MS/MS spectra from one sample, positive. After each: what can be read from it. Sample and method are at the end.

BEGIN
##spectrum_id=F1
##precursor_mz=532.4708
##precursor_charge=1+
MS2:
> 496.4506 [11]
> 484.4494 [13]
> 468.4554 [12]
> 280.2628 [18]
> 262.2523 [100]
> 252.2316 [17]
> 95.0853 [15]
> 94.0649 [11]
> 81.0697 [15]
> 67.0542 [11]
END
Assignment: A weak lead: Cer 34:4;O2, C34H61NO3, [M+H]+. (p = 0.56). Retention 560 s.
Annotated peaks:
  496.4506 = C34H58NO+
  484.4494 = C33H58NO+
  468.4554 = C33H58N+
  280.2628 = C18H34NO+
  262.2523 = C18H32N+
  252.2316 = C16H30NO+
  95.0853 = C7H11+
  94.0649 = C6H8N+
  81.0697 = C6H9+
  67.0542 = C5H7+

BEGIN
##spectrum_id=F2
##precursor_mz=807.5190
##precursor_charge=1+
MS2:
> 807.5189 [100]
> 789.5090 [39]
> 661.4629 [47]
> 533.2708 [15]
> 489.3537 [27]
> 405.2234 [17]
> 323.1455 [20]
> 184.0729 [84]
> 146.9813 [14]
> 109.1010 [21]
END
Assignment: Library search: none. No confident formula. Precursor loses H2O to 789.5090, C6H10O4 to 661.4629. Low-mass fragments fit 109.1010 C8H13+. Retention 569 s.

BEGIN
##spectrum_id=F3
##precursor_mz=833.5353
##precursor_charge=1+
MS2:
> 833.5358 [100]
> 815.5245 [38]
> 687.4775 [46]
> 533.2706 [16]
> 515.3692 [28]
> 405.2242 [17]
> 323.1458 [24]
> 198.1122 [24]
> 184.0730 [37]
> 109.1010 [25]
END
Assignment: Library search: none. No confident formula. Precursor loses H2O to 815.5245, C6H10O4 to 687.4775. Low-mass fragments fit 109.1010 C8H13+. Retention 571 s.

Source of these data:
Source: Alternaria
Mass spectrometer: Q Exactive
Study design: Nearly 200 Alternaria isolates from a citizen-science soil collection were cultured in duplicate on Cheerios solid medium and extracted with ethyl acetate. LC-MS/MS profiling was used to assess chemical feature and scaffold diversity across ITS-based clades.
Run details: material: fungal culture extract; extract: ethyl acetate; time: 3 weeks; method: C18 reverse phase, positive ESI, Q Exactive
Title: Chemical and Genetic Fungal Diversity
